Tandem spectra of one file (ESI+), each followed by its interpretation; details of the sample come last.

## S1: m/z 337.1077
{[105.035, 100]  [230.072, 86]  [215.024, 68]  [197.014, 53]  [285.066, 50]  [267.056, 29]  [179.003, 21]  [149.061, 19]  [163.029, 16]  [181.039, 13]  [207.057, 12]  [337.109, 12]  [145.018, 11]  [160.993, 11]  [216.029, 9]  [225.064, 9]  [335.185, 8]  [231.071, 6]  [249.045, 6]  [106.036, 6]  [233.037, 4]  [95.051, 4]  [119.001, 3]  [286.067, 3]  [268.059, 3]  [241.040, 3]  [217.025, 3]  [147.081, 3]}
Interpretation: Best ion formula, uncertain: C18H18NaO5+. This scan alone may not settle the call. Some main peaks are unassigned, so the spectrum may be mixed. RT = 3.8 min

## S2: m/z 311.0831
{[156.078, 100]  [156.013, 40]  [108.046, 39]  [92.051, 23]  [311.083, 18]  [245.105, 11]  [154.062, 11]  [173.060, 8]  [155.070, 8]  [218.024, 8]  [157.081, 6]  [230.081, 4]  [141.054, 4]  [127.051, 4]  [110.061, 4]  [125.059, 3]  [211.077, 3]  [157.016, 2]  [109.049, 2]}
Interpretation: Likely Sulfadimethoxine, COc1cc(NS(=O)(=O)c2ccc(N)cc2)nc(OC)n1 (C12H14N4O4S, [M+H]+). Likely class: Benzene and substituted derivatives. RT = 3.9 min.
Peaks: m/z 92.051 C6H6N+ from *c1ccc(N)cc1; m/z 108.046 C6H6NO+; m/z 154.062 C6H8N3O2+ from *Nc1cc(OC)nc(OC)n1; m/z 156.013 C6H6NO2S+ from *S(=O)(=O)c1ccc(N)cc1; m/z 156.078 C6H10N3O2+ from *Nc1cc(OC)nc(OC)n1; m/z 218.024 C6H8N3O4S+ from *S(=O)(=O)Nc1cc(OC)nc(OC)n1; m/z 245.105 C12H13N4O2+; m/z 311.083 precursor
Chance of each structure for C12H14N4O4S [M+H]+: Sulfadimethoxine, COc1cc(NS(=O)(=O)c2ccc(N)cc2)nc(OC)n1: 79%; sulphamoprine, COc1cc(OC)nc(NS(=O)(=O)c2ccc(N)cc2)n1: 9%; Sulfadoxine, COc1ncnc(NS(=O)(=O)c2ccc(N)cc2)c1OC: 5%; something else: 7%

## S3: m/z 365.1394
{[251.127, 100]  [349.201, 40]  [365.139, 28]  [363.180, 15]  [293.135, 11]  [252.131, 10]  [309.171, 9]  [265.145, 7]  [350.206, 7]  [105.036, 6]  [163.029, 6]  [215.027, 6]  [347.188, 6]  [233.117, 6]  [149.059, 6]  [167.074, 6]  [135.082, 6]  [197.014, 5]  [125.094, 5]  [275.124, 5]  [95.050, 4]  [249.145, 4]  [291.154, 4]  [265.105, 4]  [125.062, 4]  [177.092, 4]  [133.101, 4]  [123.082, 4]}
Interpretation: Best ion formula, uncertain: C20H22NaO5+. This scan alone may not settle the call. RT = 3.8 min

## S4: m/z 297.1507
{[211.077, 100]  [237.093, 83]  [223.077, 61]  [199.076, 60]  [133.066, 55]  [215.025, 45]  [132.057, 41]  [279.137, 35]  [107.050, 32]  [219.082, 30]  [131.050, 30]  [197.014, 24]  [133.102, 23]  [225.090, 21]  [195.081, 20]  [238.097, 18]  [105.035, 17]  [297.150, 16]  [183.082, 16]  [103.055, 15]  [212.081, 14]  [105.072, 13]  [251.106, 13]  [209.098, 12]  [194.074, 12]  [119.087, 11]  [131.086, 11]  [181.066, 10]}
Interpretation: Composition C19H21O3+; not identified further. This scan alone may not settle the call. RT = 3.8 min.
Peaks: m/z 103.055 C8H7+; m/z 105.035 C7H5O+; m/z 105.072 C8H9+; m/z 107.050 C7H7O+; m/z 119.087 C9H11+; m/z 131.050 C9H7O+; m/z 131.086 C10H11+; m/z 133.066 C9H9O+; m/z 133.102 C10H13+; m/z 181.066 C13H9O+; m/z 183.082 C13H11O+; m/z 195.081 C14H11O+; m/z 199.076 C13H11O2+; m/z 209.098 C15H13O+; m/z 211.077 C14H11O2+; m/z 219.082 C16H11O+; m/z 223.077 C15H11O2+; m/z 225.090 C15H13O2+; m/z 237.093 C16H13O2+; m/z 251.106 C17H15O2+; m/z 279.137 C19H19O2+; m/z 297.150 precursor

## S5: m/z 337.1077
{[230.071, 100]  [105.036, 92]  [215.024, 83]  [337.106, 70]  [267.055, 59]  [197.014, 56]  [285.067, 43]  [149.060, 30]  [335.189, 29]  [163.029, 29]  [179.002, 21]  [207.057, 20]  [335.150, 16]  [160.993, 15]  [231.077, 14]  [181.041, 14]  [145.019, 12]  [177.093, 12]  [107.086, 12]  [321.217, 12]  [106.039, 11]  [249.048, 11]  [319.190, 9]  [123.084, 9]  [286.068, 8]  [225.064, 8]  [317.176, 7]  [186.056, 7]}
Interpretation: Likely Diethylene glycol dibenzoate, O=C(OCCOCCOC(=O)c1ccccc1)c1ccccc1 (C18H18O5, [M+Na]+). RT = 3.8 min

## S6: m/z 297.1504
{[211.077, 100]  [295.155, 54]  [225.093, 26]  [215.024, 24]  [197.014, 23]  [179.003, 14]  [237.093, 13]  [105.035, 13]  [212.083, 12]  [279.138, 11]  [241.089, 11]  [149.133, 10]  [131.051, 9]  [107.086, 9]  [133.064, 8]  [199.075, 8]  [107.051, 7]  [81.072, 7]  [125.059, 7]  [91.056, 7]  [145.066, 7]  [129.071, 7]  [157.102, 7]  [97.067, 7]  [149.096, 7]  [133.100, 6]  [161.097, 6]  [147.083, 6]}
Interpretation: Best ion formula, uncertain: C19H21O3+. This scan alone may not settle the call. RT = 3.9 min.
Peaks: m/z 81.072 C6H9+; m/z 91.056 C7H7+; m/z 97.067 C6H9O+; m/z 105.035 C7H5O+; m/z 107.051 C7H7O+; m/z 107.086 C8H11+; m/z 125.059 C7H9O2+; m/z 129.071 C10H9+; m/z 131.051 C9H7O+; m/z 133.064 C9H9O+; m/z 133.100 C10H13+; m/z 145.066 C10H9O+; m/z 147.083 C10H11O+; m/z 149.096 C10H13O+; m/z 149.133 C11H17+; m/z 157.102 C12H13+; m/z 161.097 C11H13O+; m/z 199.075 C13H11O2+; m/z 211.077 C14H11O2+; m/z 225.093 C15H13O2+; m/z 237.093 C16H13O2+; m/z 241.089 C15H13O3+; m/z 279.138 C19H19O2+

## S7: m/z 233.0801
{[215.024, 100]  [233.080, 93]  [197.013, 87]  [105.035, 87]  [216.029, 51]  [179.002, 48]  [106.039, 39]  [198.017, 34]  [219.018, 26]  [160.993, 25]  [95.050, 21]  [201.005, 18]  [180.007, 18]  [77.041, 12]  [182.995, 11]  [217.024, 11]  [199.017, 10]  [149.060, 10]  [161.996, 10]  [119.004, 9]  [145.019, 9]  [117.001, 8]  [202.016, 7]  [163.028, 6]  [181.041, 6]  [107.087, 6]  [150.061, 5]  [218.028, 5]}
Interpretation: Composition C11H14NaO4+; not identified further. This ion alone may not settle the call. Some main peaks are unassigned, so the spectrum may be mixed. RT = 3.7 min

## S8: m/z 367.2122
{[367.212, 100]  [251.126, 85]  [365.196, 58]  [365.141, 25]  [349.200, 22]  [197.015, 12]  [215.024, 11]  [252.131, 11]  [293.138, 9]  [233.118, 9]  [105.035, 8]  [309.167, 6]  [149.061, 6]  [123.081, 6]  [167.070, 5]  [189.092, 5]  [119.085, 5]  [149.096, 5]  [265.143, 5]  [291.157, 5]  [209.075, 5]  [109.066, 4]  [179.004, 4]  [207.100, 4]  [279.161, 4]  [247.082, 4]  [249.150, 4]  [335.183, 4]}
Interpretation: Best ion formula, uncertain: C20H31O6+. RT = 3.9 min.
Peaks: m/z 105.035 C7H5O+; m/z 109.066 C7H9O+; m/z 119.085 C9H11+; m/z 123.081 C8H11O+; m/z 149.061 C9H9O2+; m/z 149.096 C10H13O+; m/z 167.070 C9H11O3+; m/z 189.092 C12H13O2+; m/z 233.118 C14H17O3+; m/z 249.150 C15H21O3+; m/z 251.126 C14H19O4+; m/z 265.143 C15H21O4+; m/z 279.161 C16H23O4+; m/z 293.138 C16H21O5+; m/z 349.200 C20H29O5+; m/z 367.212 precursor

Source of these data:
Source: Homo sapiens
Acquired on: maXis
Preparation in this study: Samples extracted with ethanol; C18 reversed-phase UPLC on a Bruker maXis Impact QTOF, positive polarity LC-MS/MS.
Clinical group: healthy late preterm infant
Material: oral cavity swab
Method: C18 RP-UPLC maXis Impact positive mode
